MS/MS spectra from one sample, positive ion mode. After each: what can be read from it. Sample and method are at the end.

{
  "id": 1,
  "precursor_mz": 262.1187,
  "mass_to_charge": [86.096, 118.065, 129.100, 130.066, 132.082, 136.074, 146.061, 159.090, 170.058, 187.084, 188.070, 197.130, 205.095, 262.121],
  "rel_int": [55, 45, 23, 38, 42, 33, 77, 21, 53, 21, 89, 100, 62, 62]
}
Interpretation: By mass alone: 130.066 C9H8N+, 118.065 C8H8N+, 86.096 C5H12N+. Often a marker: 130.066 (indole methylene), 86.096 (leucine or isoleucine immonium); isomers are possible. No confident formula. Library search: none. Retention 80 s.

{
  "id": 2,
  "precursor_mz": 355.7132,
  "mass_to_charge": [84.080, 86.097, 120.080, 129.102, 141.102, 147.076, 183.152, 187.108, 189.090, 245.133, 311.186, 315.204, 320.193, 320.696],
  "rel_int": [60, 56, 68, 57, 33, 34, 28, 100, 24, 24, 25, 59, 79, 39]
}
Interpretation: By mass alone: 86.097 C5H12N+, 84.080 C5H10N+. Often a marker: 86.097 (leucine or isoleucine immonium), 84.080 (lysine or pipecolate immonium); isomers are possible. No confident formula. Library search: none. Retention 78 s.

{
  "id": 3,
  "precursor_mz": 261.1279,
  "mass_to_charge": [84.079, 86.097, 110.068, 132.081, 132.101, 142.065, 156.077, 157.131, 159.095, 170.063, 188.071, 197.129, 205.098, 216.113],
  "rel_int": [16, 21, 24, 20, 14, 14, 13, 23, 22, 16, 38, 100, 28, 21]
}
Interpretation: Ion C11H21N2O3S+, likely [M+H]+ of C11H20N2O3S; structure open. A better scan would help confirm this. Retention 78 s.
Peak assignments: 197.129: C10H17N2O2+ (CH4OS lost); 170.063: C8H12NOS+ (C3H9NO2 lost); 159.095: C7H15N2S+; 142.065: C10H8N+; 132.101: C6H14NO2+; 132.081: C9H10N+; 86.097: C5H12N+

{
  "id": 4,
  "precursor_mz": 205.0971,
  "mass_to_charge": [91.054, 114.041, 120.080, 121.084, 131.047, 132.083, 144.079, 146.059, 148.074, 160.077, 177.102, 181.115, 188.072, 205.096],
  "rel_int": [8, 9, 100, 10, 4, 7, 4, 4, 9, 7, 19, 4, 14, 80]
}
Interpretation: [M+H]+ of C11H12N2O2; a weak lead is O=C1CNC(=O)C(Cc2ccccc2)N1 or something close to it. Likely class: Carboxylic acids and derivatives. Retention 79 s.
Ranked candidates for C11H12N2O2 [M+H]+: O=C1CNC(=O)C(Cc2ccccc2)N1: 0.54; none of these: 0.46
Peak assignments: 205.096: C11H13N2O2+ precursor; 177.102: C10H13N2O+ (CO lost); 91.054: C7H7+

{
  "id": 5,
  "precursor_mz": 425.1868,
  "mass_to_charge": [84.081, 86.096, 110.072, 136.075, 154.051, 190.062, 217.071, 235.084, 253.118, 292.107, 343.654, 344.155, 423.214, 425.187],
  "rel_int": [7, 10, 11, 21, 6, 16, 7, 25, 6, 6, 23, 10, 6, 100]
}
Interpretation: By mass alone: 86.096 C5H12N+, 84.081 C5H10N+. Often a marker: 86.096 (leucine or isoleucine immonium), 84.081 (lysine or pipecolate immonium); isomers are possible. No confident formula. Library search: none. Retention 80 s.

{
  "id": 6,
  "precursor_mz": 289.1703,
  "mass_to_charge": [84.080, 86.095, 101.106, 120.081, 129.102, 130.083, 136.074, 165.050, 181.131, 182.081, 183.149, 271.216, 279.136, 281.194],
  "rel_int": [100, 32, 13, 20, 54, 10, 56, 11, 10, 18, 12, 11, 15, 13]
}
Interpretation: By mass alone: 101.106 C5H13N2+, 84.080 C5H10N+. Often a marker: 84.080 (lysine or pipecolate immonium); isomers are possible. No confident formula. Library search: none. Retention 84 s.

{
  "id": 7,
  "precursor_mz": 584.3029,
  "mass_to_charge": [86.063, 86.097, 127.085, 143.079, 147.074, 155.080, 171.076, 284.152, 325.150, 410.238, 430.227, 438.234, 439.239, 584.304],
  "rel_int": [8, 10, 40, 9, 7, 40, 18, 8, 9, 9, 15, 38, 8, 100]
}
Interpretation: Ion C25H42N7O9+, likely [M+H]+ of C25H41N7O9; structure open. Retention 82 s.
Peak assignments: 584.304: C25H42N7O9+ precursor; 438.234: C20H32N5O6+; 284.152: C17H20N2O2+•; 171.076: C7H11N2O3+; 127.085: C6H11N2O+; 86.097: C5H12N+

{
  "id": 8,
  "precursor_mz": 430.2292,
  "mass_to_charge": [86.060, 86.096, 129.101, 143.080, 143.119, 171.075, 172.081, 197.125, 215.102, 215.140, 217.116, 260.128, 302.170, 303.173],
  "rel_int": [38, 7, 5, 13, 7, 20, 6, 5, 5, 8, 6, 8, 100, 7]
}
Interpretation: Ion C18H32N5O7+, likely [M+H]+ of C18H31N5O7; structure open. Likely class: Carboxylic acids and derivatives. A better scan would help confirm this. Retention 81 s.
Ranked candidates for C18H31N5O7 [M+H]+: CC(C)CC(NC(=O)CN)C(=O)N1CC(O)CC1C(=O)NCC(=O)NC(C)C(=O)O (in silico): 0.08; CCC(C)C(NC(=O)CN)C(=O)N1CC(O)CC1C(=O)NCC(=O)NC(C)C(=O)O (in silico): 0.03; none of these: 0.89
Peak assignments: 302.170: C13H24N3O5+; 260.128: C15H18NO3+; 215.140: C10H19N2O3+; 215.102: C9H15N2O4+; 197.125: C5H17N4O4+; 171.075: C7H11N2O3+; 143.119: C7H15N2O+; 86.096: C5H12N+; 86.060: C4H8NO+

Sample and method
Source given for the study: Homo sapiens
Instrument: maXis
This injection: medium: reinforced clostridial medium; setting: aerobic; method: C18 reverse phase, positive ESI, maXis Impact HD; strain: Staphylococcus epidermidis NIHLM020; material: culture supernatant; extract: SPE, 100% methanol elution
Study: HMP cultures full set
